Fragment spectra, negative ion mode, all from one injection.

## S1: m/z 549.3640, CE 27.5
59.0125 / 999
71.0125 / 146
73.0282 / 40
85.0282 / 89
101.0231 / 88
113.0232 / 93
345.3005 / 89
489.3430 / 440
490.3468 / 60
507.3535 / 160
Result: Best ion formula, uncertain: C28H53O10-. This spectrum alone may not be enough to confirm it.

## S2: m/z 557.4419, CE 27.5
269.2121 / 211 [C16H29O3-]
287.2227 / 999 [C16H31O4-]
288.2260 / 82
557.4420 / 749 [C32H61O7- precursor]
Result: Best ion formula, uncertain: C32H61O7-.

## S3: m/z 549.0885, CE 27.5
59.0125 / 100
65.0020 / 50
71.0125 / 55
89.0232 / 41
107.0127 / 89
134.0600 / 40
149.0235 / 100
151.0027 / 210
190.0500 / 83
300.0273 / 999 [C15H8O7-•]
301.0343 / 413
306.0760 / 49
311.1039 / 105
337.0817 / 44
337.1195 / 54
369.1077 / 136
387.1185 / 56
505.0985 / 618 [C23H21O13- (CO2 lost)]
506.1018 / 80
517.1841 / 77
Result: Tentatively Quercetin 3-O-malonylglucoside, O=C(O)CC(=O)OCC1OC(Oc2c(-c3ccc(O)c(O)c3)oc3cc(O)cc(O)c3c2=O)C(O)C(O)C1O or a related isomer (C24H22O15, [M-H]-). Class: Flavonoids.

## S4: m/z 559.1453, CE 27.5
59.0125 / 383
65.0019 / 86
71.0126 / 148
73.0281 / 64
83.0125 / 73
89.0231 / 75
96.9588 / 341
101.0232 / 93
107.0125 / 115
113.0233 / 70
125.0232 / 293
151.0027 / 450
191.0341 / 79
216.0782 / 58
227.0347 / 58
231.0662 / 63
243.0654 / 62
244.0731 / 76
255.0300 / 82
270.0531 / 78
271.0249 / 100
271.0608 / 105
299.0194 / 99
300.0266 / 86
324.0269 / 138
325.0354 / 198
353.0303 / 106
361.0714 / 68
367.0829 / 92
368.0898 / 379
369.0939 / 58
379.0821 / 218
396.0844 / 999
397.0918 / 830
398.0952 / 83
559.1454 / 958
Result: Likely formula C27H28O13 ([M-H]-, ion C27H27O13-).

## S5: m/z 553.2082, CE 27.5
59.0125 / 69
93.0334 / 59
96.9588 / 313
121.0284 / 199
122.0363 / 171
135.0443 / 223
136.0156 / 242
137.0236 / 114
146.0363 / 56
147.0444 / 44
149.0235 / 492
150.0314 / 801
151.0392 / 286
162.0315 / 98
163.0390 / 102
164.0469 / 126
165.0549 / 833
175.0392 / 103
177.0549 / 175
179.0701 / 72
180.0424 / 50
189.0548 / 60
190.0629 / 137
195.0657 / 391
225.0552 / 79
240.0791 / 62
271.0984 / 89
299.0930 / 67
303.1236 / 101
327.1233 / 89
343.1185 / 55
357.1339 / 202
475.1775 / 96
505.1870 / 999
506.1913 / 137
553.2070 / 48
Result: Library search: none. No formula scored well. Low-mass fragments fit 150.0314 C6H4N3O2-, 122.0363 C5H4N3O-.

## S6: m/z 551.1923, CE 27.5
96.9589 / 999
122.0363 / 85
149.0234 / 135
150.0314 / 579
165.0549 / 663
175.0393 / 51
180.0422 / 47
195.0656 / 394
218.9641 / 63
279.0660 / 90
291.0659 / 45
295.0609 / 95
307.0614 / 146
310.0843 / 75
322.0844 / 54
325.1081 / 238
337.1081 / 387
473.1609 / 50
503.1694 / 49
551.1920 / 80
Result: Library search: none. No formula scored well. Low-mass fragments fit 150.0314 C6H4N3O2-, 122.0363 C5H4N3O-.

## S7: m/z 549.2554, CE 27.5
59.0125 / 312
71.0125 / 96
72.9918 / 58
73.0282 / 46
85.0282 / 54
96.9589 / 87
101.0233 / 81
445.2433 / 44
463.2553 / 148 [C22H39O10- (C3H2O3 lost)]
505.2655 / 999 [C24H41O11- (CO2 lost)]
506.2686 / 124
Result: Best ion formula, uncertain: C25H41O13-. This spectrum alone may not be enough to confirm it.

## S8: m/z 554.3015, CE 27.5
78.9578 / 241
80.9639 / 98
168.0423 / 41
224.0687 / 93
279.2327 / 999 [C18H31O2-]
280.2364 / 86
504.3095 / 627
505.3126 / 76
Result: Probably LPC 18:2, C26H50NO7P, as [M+Cl]-.

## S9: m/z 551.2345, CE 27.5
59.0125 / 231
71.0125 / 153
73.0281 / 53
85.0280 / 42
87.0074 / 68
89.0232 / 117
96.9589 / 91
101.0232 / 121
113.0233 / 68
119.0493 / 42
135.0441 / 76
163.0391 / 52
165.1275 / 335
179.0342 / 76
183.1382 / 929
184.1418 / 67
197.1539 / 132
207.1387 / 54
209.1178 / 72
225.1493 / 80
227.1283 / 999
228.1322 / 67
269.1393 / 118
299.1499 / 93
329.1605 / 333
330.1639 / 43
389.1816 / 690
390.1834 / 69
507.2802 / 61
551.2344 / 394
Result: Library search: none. No formula scored well. Mass differences fit C6H10O5 to 389.1816, C12H20O10 to 227.1283.

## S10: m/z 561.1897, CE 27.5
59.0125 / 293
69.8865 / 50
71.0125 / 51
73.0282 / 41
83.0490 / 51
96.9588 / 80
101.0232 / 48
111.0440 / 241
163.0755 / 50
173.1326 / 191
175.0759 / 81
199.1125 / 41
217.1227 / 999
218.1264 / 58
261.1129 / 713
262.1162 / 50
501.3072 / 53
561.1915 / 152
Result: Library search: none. No formula scored well.

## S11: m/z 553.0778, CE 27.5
65.0020 / 65
83.0126 / 27
93.0334 / 22
96.9589 / 40
107.0127 / 94
117.0334 / 46
151.0027 / 196
159.0447 / 20 [C10H7O2-]
193.0137 / 30
211.0394 / 34
239.0346 / 132
263.0344 / 28
265.0144 / 21
281.0451 / 58
305.0453 / 33
307.0249 / 36
323.0558 / 68
347.0561 / 84 [C20H11O6-]
349.0356 / 48
391.0460 / 492 [C21H11O8- (C9H6O3 lost)]
392.0489 / 62
401.0667 / 47 [C23H13O7- (C7H4O4 lost)]
415.0462 / 50
417.0248 / 55
433.0565 / 118 [C23H13O9- (C7H4O2 lost)]
459.0353 / 49
553.0777 / 999 [C30H17O11- precursor]
Result: Likely formula C30H18O11 ([M-H]-, ion C30H17O11-). Class: Flavonoids.
Candidates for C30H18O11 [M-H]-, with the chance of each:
- O=c1cc(-c2ccc(O)c(O)c2-c2c(O)cc(O)c3c(=O)cc(-c4ccc(O)cc4)oc23)oc2cc(O)cc(O)c12 (0.07)
- Hydroxyamentoflavone, O=c1cc(-c2cc(O)c(O)c(-c3c(O)cc(O)c4c(=O)cc(-c5ccc(O)cc5)oc34)c2)oc2cc(O)cc(O)c12 (0.04)
- other (0.89)

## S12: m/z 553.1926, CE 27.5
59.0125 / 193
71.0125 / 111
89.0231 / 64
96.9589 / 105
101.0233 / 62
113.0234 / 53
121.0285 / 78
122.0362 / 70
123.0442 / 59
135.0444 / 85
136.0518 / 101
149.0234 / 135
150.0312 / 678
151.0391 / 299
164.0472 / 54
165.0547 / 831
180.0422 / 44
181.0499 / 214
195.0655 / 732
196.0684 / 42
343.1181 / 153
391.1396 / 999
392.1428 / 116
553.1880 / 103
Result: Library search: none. No formula scored well. Low-mass fragments fit 150.0312 C6H4N3O2-, 122.0362 C5H4N3O-.

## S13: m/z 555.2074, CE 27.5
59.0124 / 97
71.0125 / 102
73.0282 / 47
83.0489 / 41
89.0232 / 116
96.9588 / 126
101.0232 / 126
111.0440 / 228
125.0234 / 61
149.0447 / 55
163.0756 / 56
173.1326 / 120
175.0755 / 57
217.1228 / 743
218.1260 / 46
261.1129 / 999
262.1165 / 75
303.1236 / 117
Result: Likely formula C26H36O13 ([M-H]-, ion C26H35O13-).

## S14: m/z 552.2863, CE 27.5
78.9577 / 75
277.2170 / 999 [C18H29O2-]
278.2202 / 87
502.2939 / 330
503.2975 / 47
Result: A weak lead: LPC 18:3, C26H48NO7P, [M+Cl]-.

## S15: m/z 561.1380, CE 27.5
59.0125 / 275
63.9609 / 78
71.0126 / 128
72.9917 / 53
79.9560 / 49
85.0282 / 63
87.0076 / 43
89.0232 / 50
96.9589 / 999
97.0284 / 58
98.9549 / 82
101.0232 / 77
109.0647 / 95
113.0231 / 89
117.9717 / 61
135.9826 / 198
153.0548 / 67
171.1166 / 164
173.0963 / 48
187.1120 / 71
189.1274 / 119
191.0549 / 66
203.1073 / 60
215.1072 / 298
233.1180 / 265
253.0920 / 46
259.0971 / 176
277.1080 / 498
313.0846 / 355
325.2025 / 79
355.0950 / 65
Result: Best ion formula, uncertain: C24H30ClO13-.

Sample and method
Organism listed for the study: Taraxacum mongolicum
Instrument: Q Exactive
Data set: Reference metabolome of Taraxacum mongolicum, several tissues, redundant spectra removed
